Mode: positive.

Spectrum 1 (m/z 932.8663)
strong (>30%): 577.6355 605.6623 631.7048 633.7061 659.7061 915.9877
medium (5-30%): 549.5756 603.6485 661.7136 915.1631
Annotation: Best ion formula, uncertain: C59H114NO6+. Eluted at 1744 s.

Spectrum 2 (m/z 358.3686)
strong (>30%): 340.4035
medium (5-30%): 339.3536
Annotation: The ion is C22H48NO2+. Much of the strong signal is not assigned to this ion. Eluted at 1745 s.

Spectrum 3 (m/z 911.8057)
strong (>30%): 911.8068 [precursor]
medium (5-30%): 605.5523 [C39H73O4+] 627.5344 [C39H72NaO4+]
weak (<5%): 95.0876 97.1033 109.1036 123.1195 239.2381 [C16H31O+] 265.2532 [C18H33O+] 267.2690 [C18H35O+] 551.5069 573.4871 577.5211 [C37H69O4+] 579.5369 [C37H71O4+] 599.5031 [C37H68NaO4+] 601.5190 606.5562 607.5680 [C39H75O4+] 608.5728 628.5369 629.5502 633.5835 [C41H77O4+] 655.5656 [C41H76NaO4+] 656.5673
Annotation: Ion C57H108NaO6+, likely [M+Na]+ of C57H108O6; structure open. Likely class: Glycerolipids. Estimated probability 0.75. Eluted at 1747 s.

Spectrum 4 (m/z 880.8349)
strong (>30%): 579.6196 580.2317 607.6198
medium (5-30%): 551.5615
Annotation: Best ion formula, uncertain: C55H110NO6+. This scan alone may not settle the call. Eluted at 1749 s.

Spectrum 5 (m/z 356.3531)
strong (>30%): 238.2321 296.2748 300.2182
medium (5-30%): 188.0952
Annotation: The ion is C22H46NO2+. Much of the strong signal is not assigned to this ion. Eluted at 1753 s.

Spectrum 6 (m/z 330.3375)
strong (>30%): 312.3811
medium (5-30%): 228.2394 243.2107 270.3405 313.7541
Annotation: Best ion formula, uncertain: C20H44NO2+. Much of the strong signal is not assigned to this ion. Eluted at 1753 s.

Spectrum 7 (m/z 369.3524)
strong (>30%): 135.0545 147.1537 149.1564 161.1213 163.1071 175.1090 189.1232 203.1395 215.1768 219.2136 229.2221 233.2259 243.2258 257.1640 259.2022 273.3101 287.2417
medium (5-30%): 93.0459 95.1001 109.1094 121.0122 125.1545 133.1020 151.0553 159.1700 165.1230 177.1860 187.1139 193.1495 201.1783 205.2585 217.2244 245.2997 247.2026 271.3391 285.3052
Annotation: The ion is C27H45+. This scan alone may not settle the call. Much of the strong signal is not assigned to this ion. Eluted at 1753 s.

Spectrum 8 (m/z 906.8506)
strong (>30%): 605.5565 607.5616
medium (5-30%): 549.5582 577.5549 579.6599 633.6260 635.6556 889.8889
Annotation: The ion is C57H112NO6+. Eluted at 1755 s.

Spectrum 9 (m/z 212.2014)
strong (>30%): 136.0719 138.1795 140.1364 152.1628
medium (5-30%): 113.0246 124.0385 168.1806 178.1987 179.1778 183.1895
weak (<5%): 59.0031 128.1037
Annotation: Best ion formula, uncertain: C13H26NO+. Much of the strong signal is not assigned to this ion. Eluted at 1755 s.

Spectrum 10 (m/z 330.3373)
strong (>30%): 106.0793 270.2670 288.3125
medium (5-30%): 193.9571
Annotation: The ion is C20H44NO2+. Much of the strong signal is not assigned to this ion. Eluted at 1761 s.

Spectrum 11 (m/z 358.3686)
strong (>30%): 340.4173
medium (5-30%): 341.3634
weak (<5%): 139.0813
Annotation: Best ion formula, uncertain: C22H48NO2+. Eluted at 1763 s.

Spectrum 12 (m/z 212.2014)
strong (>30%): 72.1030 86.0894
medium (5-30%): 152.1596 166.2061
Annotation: Best ion formula, uncertain: C13H26NO+. Much of the strong signal is not assigned to this ion. Eluted at 1764 s.

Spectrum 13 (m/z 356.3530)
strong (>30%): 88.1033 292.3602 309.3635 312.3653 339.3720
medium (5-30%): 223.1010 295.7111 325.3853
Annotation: The ion is C22H46NO2+. Much of the strong signal is not assigned to this ion. Eluted at 1770 s.

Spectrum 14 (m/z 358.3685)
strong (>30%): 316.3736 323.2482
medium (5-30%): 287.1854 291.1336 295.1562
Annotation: The ion is C22H48NO2+. Much of the strong signal is not assigned to this ion. Eluted at 1772 s.

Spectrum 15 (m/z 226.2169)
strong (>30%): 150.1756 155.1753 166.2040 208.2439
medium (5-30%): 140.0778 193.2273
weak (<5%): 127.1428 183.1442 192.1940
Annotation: Best ion formula, uncertain: C14H28NO+. This scan alone may not settle the call. Much of the strong signal is not assigned to this ion. Eluted at 1776 s.

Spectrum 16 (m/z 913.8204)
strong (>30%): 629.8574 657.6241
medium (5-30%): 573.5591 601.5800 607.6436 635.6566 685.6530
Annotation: The ion is C57H110NaO6+. This scan alone may not settle the call. Eluted at 1777 s.

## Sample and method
Organism: Homo sapiens
MS platform: LTQ Orbitrap Velos
This injection: treatment: viral protein NSP1 plasmid; material: cells; strain: HEK293T; time: 48 h
Study: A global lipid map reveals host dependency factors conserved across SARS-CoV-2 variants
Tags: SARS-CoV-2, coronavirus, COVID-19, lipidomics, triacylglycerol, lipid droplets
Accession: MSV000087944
